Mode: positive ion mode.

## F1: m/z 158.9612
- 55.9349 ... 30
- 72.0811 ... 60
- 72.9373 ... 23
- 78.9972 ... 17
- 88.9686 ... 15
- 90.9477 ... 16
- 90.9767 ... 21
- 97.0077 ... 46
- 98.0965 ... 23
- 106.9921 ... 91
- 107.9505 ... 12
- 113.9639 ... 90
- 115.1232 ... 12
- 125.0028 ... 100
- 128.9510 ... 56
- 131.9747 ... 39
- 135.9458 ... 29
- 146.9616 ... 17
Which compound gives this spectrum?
Likely inorganic or metal-containing ion. It comes off at 192 s.

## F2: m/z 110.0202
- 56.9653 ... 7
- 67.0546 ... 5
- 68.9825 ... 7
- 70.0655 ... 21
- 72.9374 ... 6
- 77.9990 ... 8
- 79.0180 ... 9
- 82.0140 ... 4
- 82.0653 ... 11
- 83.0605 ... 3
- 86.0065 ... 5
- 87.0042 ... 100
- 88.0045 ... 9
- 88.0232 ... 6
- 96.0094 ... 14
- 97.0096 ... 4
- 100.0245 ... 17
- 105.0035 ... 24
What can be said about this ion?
Reads as magnesium adduct ion (MgC2H4N3O+). It comes off at 193 s.

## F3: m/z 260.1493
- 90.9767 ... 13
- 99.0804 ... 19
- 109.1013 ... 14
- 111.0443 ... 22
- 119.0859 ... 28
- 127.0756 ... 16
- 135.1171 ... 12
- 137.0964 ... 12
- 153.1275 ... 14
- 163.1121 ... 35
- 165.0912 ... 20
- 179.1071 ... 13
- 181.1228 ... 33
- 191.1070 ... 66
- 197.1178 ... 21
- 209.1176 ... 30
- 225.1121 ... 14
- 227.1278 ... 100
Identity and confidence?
Ion C12H22NO5+, likely [M+NH4]+ of C12H18O5; structure open. It comes off at 193 s.
Peak formulas, by exact mass: 99.0804 C6H11O+ (C6H11NO4 lost); 109.1013 C8H13+ (C4H9NO5 lost); 111.0443 C6H7O2+ (C6H15NO3 lost); 119.0859 C9H11+ (C3H11NO5 lost); 127.0756 C7H11O2+ (C5H11NO3 lost); 135.1171 C10H15+ (C2H7NO5 lost); 137.0964 C9H13O+ (C3H9NO4 lost); 153.1275 C10H17O+ (C2H5NO4 lost); 163.1121 C11H15O+ (CH7NO4 lost); 165.0912 C10H13O2+ (C2H9NO3 lost); 179.1071 C11H15O2+ (CH7NO3 lost); 181.1228 C11H17O2+ (CH5NO3 lost); 197.1178 C11H17O3+ (CH5NO2 lost); 225.1121 C12H17O4+ (H2O + NH3 lost)

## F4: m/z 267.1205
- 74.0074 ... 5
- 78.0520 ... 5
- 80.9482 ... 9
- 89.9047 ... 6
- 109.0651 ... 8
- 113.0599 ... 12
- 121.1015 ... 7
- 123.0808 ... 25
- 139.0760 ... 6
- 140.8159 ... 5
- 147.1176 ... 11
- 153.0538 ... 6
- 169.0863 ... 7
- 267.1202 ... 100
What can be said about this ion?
Ion C12H20NaO5+, likely [M+Na]+ of C12H20O5; structure open. This ion alone may not settle the call. It comes off at 194 s.
Peak formulas, by exact mass: 109.0651 C7H9O+ (C5H11NaO4 lost); 113.0599 C6H9O2+ (C6H11NaO3 lost); 121.1015 C9H13+ (C3H7NaO5 lost); 123.0808 C8H11O+ (C4H9NaO4 lost); 139.0760 C8H11O2+ (C4H9NaO3 lost); 147.1176 C11H15+ (CH5NaO5 lost); 169.0863 C9H13O3+ (C3H7NaO2 lost); 267.1202 C12H20NaO5+ precursor

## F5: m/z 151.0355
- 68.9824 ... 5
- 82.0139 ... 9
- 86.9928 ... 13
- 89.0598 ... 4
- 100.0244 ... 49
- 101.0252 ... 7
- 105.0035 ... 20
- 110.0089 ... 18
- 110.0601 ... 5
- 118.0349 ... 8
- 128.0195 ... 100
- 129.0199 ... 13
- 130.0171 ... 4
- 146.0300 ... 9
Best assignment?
Reads as magnesium adduct ion (MgC5H7N2O2+). It comes off at 195 s.

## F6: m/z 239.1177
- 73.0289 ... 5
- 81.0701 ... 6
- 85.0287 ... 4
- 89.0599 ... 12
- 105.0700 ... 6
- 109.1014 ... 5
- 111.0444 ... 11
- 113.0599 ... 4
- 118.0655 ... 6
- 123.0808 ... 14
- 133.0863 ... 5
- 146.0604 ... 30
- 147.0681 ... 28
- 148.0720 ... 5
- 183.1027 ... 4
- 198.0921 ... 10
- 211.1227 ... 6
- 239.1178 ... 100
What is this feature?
Best ion formula, uncertain: C15H15N2O+. It comes off at 195 s.
Peak formulas, by exact mass: 81.0701 C6H9+ (C9H6N2O lost); 105.0700 C8H9+ (C7H6N2O lost); 118.0655 C8H8N+ (C7H7NO lost); 123.0808 C8H11O+ (C7H4N2 lost); 146.0604 C9H8NO+ (C6H7N lost); 147.0681 C9H9NO+•; 198.0921 C13H12NO+ (C2H3N lost); 211.1227 C14H15N2+ (CO lost); 239.1178 C15H15N2O+ precursor

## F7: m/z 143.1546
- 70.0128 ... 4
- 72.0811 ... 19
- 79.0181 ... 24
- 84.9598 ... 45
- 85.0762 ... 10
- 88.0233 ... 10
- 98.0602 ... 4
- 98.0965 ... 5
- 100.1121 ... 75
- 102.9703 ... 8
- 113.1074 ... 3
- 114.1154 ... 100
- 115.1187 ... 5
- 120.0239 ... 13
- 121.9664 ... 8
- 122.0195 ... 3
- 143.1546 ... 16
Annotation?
Ion C8H19N2+, likely [M+H]+ of C8H18N2; structure open. It comes off at 196 s.
Peak formulas, by exact mass: 72.0811 C4H10N+ (C4H9N lost); 85.0762 C4H9N2+ (C4H10 lost); 98.0965 C6H12N+ (C2H7N lost); 100.1121 C6H14N+ (C2H5N lost); 143.1546 C8H19N2+ precursor

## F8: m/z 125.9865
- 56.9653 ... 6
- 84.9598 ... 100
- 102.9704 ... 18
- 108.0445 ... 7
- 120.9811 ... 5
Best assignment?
Reads as calcium adduct ion (CaC3H4NO2+). It comes off at 197 s.

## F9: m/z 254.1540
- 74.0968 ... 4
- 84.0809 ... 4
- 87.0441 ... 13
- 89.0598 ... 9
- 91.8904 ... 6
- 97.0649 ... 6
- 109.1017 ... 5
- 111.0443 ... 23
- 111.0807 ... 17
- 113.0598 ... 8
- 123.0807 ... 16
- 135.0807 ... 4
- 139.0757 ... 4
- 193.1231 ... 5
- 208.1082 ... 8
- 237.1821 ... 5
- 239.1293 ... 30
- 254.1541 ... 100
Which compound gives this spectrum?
Best ion formula, uncertain: C17H20NO+. This ion alone may not settle the call. It comes off at 197 s.

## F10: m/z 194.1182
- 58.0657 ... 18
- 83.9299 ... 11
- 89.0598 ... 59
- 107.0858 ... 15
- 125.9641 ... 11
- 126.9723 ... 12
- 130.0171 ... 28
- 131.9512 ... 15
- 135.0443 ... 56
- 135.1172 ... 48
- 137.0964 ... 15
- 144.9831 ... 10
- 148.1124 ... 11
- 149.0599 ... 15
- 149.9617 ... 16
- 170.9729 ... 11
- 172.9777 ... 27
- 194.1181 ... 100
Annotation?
Best ion formula, uncertain: C11H16NO2+. A better scan would help confirm this. It comes off at 198 s.
Peak formulas, by exact mass: 58.0657 C3H8N+ (C8H8O2 lost); 107.0858 C8H11+ (C3H5NO2 lost); 135.0443 C8H7O2+ (C3H9N lost); 135.1172 C10H15+ (CHNO2 lost); 137.0964 C9H13O+ (C2H3NO lost); 148.1124 C10H14N+ (CH2O2 lost); 149.0599 C9H9O2+ (C2H7N lost); 194.1181 C11H16NO2+ precursor

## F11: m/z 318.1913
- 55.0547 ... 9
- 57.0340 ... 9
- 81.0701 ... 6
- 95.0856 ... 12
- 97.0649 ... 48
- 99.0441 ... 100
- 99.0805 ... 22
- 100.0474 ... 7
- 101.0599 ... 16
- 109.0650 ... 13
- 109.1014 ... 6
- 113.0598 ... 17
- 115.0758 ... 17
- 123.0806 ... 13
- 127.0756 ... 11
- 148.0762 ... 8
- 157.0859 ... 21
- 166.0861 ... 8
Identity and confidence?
Ion C15H28NO6+, likely [M+NH4]+ of C15H24O6; structure open. It comes off at 199 s.
Candidates for C15H24O6 [M+NH4]+, with the chance of each: 0.11 CC=COC1C(C2COC(C)(C)O2)OC2OC(C)(C)OC21; 0.89 something else
Peak formulas, by exact mass: 55.0547 C4H7+; 57.0340 C3H5O+; 81.0701 C6H9+; 95.0856 C7H11+; 97.0649 C6H9O+; 99.0441 C5H7O2+; 99.0805 C6H11O+; 101.0599 C5H9O2+; 109.0650 C7H9O+; 109.1014 C8H13+; 113.0598 C6H9O2+; 115.0758 C6H11O2+; 123.0806 C8H11O+ (C7H17NO5 lost); 127.0756 C7H11O2+ (C8H17NO4 lost); 157.0859 C8H13O3+ (C7H15NO3 lost); 166.0861 C9H12NO2+ (C6H16O4 lost)

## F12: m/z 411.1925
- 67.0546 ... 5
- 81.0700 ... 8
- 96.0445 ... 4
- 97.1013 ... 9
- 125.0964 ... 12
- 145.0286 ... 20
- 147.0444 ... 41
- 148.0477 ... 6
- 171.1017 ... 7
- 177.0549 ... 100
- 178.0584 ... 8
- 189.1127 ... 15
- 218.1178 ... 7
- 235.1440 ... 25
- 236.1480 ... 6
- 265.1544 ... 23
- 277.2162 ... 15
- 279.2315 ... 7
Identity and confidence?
Tentatively COc1cc(C=CC(=O)NCCCCNC(=O)C=Cc2ccc(O)cc2)ccc1O (C23H26N2O5, [M+H]+). Class: Cinnamic acids and derivatives. It comes off at 200 s.
Candidates for C23H26N2O5 [M+H]+, with the chance of each: 0.70 COc1cc(C=CC(=O)NCCCCNC(=O)C=Cc2ccc(O)cc2)ccc1O; 0.04 Coumaroyl feruloylputrescine, COc1cc(C=CC(=O)N(CCCCN)C(=O)C=Cc2ccc(O)cc2)ccc1O; 0.26 something else
Peak formulas, by exact mass: 67.0546 C5H7+; 81.0700 C6H9+; 97.1013 C7H13+; 125.0964 C8H13O+; 145.0286 C9H5O2+; 147.0444 C9H7O2+; 171.1017 C9H15O3+; 177.0549 C10H9O3+; 189.1127 C9H17O4+; 218.1178 C13H16NO2+ (C10H11NO3 lost); 235.1440 C13H19N2O2+ (C10H8O3 lost); 265.1544 C14H21N2O3+ (C9H6O2 lost)

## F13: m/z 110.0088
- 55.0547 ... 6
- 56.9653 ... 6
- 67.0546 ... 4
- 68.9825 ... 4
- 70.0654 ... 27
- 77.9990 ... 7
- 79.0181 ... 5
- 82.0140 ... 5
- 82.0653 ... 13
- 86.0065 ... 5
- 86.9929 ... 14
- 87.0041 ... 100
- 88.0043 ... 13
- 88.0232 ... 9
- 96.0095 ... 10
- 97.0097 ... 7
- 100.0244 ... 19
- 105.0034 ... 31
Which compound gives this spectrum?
Reads as magnesium adduct ion (MgC3H4NO2+). It comes off at 200 s.

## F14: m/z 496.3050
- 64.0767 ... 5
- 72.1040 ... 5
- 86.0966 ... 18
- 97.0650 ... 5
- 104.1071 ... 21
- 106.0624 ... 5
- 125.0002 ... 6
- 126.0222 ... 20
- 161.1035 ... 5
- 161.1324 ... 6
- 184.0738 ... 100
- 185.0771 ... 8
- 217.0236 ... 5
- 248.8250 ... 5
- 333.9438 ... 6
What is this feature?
Probably PC 15:0, C23H46NO8P, as [M+H]+. It comes off at 201 s.
Peak formulas, by exact mass: 86.0966 C5H12N+; 97.0650 C6H9O+; 104.1071 C5H14NO+; 125.0002 C2H6O4P+; 161.1324 C12H17+; 184.0738 C5H15NO4P+

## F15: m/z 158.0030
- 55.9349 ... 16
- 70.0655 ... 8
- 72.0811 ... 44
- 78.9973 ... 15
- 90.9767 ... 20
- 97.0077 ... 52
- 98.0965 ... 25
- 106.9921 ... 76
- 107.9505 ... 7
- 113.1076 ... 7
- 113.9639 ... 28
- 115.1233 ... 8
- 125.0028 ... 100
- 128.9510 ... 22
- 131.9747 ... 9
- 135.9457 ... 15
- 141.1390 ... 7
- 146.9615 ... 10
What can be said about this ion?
No confident formula. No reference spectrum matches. It comes off at 203 s.

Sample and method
Organism: Mus musculus
Acquired on: Q Exactive
This injection: material: feces
Title: Mono-Colonized GF Reporter Mice
Accession: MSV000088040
